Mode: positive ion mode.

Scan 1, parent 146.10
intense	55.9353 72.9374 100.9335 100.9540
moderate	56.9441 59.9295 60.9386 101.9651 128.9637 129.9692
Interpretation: Likely inorganic or metal-containing ion. Eluted at 7.9 min.

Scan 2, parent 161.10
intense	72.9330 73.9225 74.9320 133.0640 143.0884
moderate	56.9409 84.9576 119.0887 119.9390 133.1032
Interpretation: Likely inorganic or metal-containing ion. A better scan would help confirm this. Eluted at 7.9 min.

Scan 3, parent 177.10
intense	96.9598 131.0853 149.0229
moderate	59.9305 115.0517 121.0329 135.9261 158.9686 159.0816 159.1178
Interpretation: Likely inorganic or metal-containing ion. A better scan would help confirm this. Eluted at 7.9 min.

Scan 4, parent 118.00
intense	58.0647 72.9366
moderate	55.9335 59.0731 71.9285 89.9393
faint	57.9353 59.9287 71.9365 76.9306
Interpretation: Likely inorganic or metal-containing ion. Eluted at 7.9 min.

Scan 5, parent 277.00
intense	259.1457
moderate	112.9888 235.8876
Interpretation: Likely inorganic or metal-containing ion. A better scan would help confirm this. Eluted at 7.9 min.

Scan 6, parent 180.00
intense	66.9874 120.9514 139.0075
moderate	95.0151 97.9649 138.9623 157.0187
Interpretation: Likely inorganic or metal-containing ion. A better scan would help confirm this. Eluted at 7.9 min.

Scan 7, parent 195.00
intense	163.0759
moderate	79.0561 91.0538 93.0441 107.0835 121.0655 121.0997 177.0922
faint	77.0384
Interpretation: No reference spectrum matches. Formula: undetermined. Eluted at 7.9 min.

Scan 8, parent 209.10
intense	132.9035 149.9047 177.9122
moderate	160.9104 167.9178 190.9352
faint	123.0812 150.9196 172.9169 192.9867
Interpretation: Likely inorganic or metal-containing ion. Eluted at 7.9 min.

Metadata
Organism: Mus musculus
MS platform: ABI Sciex 5600 TripleTOF
Study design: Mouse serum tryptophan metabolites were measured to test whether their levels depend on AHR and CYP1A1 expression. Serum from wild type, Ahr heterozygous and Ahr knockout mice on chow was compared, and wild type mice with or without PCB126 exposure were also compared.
Treatment: none (chow diet)
Genotype: Ahr heterozygous (Ahr+/-)
Material: serum
Run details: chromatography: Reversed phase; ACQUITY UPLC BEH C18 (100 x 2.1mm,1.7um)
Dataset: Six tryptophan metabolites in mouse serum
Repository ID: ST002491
